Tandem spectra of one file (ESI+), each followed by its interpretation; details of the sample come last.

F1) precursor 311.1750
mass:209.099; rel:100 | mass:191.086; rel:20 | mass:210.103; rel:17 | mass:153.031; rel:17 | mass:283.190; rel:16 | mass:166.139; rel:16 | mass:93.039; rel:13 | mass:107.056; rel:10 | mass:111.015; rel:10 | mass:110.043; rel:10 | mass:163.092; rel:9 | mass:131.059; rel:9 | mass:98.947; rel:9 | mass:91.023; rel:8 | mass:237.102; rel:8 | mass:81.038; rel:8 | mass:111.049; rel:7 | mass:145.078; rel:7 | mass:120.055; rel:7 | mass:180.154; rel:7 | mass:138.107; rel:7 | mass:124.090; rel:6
Not annotated. Retention time: 4.3 min.

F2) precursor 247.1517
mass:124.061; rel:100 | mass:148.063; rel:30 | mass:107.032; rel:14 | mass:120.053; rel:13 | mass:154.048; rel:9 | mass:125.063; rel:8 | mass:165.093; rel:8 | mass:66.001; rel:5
Unassigned. Retention time: 6.1 min.

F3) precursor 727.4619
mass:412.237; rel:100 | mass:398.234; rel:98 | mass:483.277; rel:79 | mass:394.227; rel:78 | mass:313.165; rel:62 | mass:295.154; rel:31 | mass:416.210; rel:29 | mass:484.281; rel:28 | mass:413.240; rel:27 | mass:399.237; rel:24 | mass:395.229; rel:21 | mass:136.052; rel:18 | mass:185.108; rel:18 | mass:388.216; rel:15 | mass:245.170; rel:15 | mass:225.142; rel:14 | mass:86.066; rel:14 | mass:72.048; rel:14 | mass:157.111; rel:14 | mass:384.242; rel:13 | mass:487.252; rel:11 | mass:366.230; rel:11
No confident match or formula. Retention time: 4.4 min.

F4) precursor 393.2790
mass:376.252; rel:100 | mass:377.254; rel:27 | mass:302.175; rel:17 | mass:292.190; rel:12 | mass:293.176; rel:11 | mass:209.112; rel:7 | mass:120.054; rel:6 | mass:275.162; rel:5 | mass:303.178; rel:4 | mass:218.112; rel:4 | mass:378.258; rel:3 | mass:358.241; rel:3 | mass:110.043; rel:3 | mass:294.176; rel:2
Losses from the precursor: NH3 to 376.252. Candidate ion formulas, none certain: C19H41N2O4S+ 0.52. If C19H41N2O4S+: peaks explained: 376.252 C19H38NO4S+, 209.112 C11H17N2S+. Retention time: 4.4 min.

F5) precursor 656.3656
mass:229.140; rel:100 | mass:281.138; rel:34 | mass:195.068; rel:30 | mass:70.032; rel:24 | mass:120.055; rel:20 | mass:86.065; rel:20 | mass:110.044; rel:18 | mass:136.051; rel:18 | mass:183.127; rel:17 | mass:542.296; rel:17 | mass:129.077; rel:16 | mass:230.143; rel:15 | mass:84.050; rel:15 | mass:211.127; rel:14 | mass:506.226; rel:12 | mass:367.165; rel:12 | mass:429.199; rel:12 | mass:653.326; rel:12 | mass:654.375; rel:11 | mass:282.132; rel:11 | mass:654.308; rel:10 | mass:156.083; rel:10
Not annotated. Retention time: 4.2 min.

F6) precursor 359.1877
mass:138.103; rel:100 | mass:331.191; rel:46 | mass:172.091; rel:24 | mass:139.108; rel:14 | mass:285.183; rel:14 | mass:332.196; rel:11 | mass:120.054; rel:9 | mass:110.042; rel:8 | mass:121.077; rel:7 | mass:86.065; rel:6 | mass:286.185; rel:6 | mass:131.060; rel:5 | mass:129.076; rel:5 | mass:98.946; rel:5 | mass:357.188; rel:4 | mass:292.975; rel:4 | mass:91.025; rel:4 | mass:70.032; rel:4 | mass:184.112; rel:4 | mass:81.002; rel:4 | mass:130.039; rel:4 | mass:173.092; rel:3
Losses from the precursor: CO to 331.191. By mass alone: 131.060 C8H7N2+. Candidate ion formulas, none certain: C22H23N4O+ 0.17. Retention time: 4.3 min.

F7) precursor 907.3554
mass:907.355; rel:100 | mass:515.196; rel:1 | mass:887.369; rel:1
Tentative composition C42H60NaO20+. This scan alone may not settle the call. Confidence 0.70. Retention time: 6.6 min.

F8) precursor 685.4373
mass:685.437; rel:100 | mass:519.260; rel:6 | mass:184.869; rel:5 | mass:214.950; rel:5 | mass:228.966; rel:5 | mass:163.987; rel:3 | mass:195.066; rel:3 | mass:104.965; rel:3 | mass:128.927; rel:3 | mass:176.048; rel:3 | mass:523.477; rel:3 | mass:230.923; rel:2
Ion formula C42H63NaO4P+; adduct and structure open. This ion alone may not settle the call. Retention time: 6.4 min.

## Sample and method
Organism or sample type: Paenibacillus
Instrument: impact HD
Medium: Nutrient Broth
Treatment: coffee extract
Material: bacterial culture extract
Time: 48 h
Project: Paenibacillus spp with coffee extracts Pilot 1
